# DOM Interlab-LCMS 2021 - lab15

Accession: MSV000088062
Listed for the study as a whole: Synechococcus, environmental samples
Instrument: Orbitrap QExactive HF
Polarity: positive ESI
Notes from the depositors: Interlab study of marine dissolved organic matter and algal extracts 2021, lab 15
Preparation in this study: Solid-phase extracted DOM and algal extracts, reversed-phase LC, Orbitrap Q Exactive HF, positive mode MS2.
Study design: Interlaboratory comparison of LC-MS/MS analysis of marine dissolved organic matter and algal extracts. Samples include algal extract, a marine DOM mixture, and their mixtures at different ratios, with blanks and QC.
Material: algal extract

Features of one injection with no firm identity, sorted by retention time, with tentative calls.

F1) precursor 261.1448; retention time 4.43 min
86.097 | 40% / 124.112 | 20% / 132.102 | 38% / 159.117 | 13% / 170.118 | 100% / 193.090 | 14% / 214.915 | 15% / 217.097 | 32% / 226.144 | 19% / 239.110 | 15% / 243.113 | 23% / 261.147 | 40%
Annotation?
[M+H]+ of C11H20N2O5; a weak lead is CC(C)CC(NC(CCC(N)=O)C(=O)O)C(=O)O or something close to it. (p = 0.63).
Possible structures for C11H20N2O5 [M+H]+ (probability): CC(C)CC(NC(CCC(N)=O)C(=O)O)C(=O)O 35%; CCC(C)C(NC(CCC(N)=O)C(=O)O)C(=O)O (in silico) 5%; gamma-Glutamylleucine, CC(C)CC(NC(=O)CCC(N)C(=O)O)C(=O)O 3%; other 57%
Peak assignments: 86.097: C5H12N+; 124.112: C8H14N+; 132.102: C6H14NO2+; 170.118: C9H16NO2+; 261.147: C11H21N2O5+ (precursor)

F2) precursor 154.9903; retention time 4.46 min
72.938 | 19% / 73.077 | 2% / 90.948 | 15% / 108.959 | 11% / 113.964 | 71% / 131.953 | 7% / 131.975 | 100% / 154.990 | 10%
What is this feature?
Reads as inorganic or metal-containing ion. (p = 0.80)

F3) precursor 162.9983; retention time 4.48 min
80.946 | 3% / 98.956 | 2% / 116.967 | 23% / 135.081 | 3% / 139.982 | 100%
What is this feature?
Reads as inorganic or metal-containing ion. (p = 0.80)

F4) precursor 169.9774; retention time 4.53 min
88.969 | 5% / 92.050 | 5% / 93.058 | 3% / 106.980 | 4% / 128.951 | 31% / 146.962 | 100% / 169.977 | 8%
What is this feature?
Reads as inorganic or metal-containing ion. (p = 0.80)

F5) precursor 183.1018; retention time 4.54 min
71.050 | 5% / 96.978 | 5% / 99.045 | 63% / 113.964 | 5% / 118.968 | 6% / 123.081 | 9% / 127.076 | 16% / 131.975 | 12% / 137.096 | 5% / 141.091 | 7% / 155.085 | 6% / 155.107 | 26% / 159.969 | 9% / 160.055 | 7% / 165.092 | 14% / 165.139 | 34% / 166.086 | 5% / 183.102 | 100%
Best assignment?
Ion formula probably C10H15O3+. The call may need more than this one scan. (p = 0.84).
Peak assignments: 71.050: C4H7O+; 99.045: C5H7O2+; 123.081: C8H11O+; 127.076: C7H11O2+; 137.096: C9H13O+; 141.091: C8H13O2+; 155.107: C9H15O2+; 165.092: C10H13O2+; 183.102: C10H15O3+ (precursor)

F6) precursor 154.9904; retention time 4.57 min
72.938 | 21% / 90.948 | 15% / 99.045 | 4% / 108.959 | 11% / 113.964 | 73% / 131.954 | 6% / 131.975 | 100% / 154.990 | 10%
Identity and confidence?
Reads as inorganic or metal-containing ion. (p = 0.80)

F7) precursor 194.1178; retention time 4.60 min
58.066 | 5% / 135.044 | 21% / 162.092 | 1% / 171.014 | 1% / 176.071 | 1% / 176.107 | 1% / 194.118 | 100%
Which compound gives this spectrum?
[M]+ of C11H16NO2; a weak lead is (4-carboxyphenyl)methyl-trimethylazanium, C[N+](C)(C)Cc1ccc(C(=O)O)cc1 or something close to it. (p = 0.52).
Possible structures for C11H16NO2 [M]+ (probability): (4-carboxyphenyl)methyl-trimethylazanium, C[N+](C)(C)Cc1ccc(C(=O)O)cc1 34%; (3-carboxyphenyl)methyl-trimethylazanium, C[N+](C)(C)Cc1cccc(C(=O)O)c1 6%; other 60%
Peak assignments: 58.066: C3H8N+; 135.044: C8H7O2+; 162.092: C10H12NO+; 194.118: C11H16NO2+ (precursor)

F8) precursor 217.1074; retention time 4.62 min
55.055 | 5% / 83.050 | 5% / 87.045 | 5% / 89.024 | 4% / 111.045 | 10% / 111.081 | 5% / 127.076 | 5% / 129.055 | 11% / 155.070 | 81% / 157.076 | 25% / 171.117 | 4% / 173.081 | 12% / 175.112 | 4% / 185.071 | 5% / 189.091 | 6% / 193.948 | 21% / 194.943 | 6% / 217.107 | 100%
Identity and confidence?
C10H17O5+; most likely C10H16O5 as [M+H]+. No structure assigned. (p = 0.81).
Possible structures (probability): Lactone G (AA-DEG), O=C1CCCCC(=O)OCCOCCO1 as [M+H]+ 30%; bis(2-hydroxyethyl) hexanedioate, O=C(CCCCC(=O)OCCO)OCCO as [M+H-H2O]+ 20%; other 50%
Peak assignments: 55.055: C4H7+; 83.050: C5H7O+; 87.045: C4H7O2+; 89.024: C3H5O3+; 111.045: C6H7O2+; 111.081: C7H11O+; 127.076: C7H11O2+; 129.055: C6H9O3+; 155.070: C8H11O3+; 173.081: C8H13O4+; 217.107: C10H17O5+ (precursor)

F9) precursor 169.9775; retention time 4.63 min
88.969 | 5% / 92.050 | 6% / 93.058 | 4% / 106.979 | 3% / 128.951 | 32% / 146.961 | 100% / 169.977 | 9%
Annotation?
Reads as inorganic or metal-containing ion. (p = 0.80)

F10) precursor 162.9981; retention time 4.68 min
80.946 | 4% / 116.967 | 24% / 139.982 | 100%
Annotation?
Reads as inorganic or metal-containing ion. (p = 0.80)

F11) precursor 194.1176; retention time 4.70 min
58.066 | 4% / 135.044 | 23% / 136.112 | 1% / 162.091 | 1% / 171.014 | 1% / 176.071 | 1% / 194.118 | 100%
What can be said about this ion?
[M]+ of C11H16NO2; a weak lead is (4-carboxyphenyl)methyl-trimethylazanium, C[N+](C)(C)Cc1ccc(C(=O)O)cc1 or something close to it. (p = 0.52).
Possible structures for C11H16NO2 [M]+ (probability): (4-carboxyphenyl)methyl-trimethylazanium, C[N+](C)(C)Cc1ccc(C(=O)O)cc1 34%; (3-carboxyphenyl)methyl-trimethylazanium, C[N+](C)(C)Cc1cccc(C(=O)O)c1 6%; other 60%
Peak assignments: 58.066: C3H8N+; 135.044: C8H7O2+; 136.112: C9H14N+; 194.118: C11H16NO2+ (precursor)

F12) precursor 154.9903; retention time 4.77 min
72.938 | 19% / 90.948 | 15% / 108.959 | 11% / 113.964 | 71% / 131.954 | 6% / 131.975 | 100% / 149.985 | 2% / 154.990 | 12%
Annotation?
Reads as inorganic or metal-containing ion. (p = 0.80)

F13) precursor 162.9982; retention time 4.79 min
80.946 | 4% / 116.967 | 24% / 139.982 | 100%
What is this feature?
Reads as inorganic or metal-containing ion. (p = 0.80)

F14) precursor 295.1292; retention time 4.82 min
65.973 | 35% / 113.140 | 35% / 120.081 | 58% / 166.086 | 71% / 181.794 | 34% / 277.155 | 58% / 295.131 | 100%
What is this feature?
[M+H]+ of C14H18N2O5; best candidate, uncertain: Glutamylphenylalanine, NC(CCC(=O)NC(Cc1ccccc1)C(=O)O)C(=O)O.

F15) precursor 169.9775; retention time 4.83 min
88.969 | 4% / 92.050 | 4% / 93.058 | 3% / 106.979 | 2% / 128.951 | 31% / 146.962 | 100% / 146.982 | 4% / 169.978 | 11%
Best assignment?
Reads as inorganic or metal-containing ion. (p = 0.80)
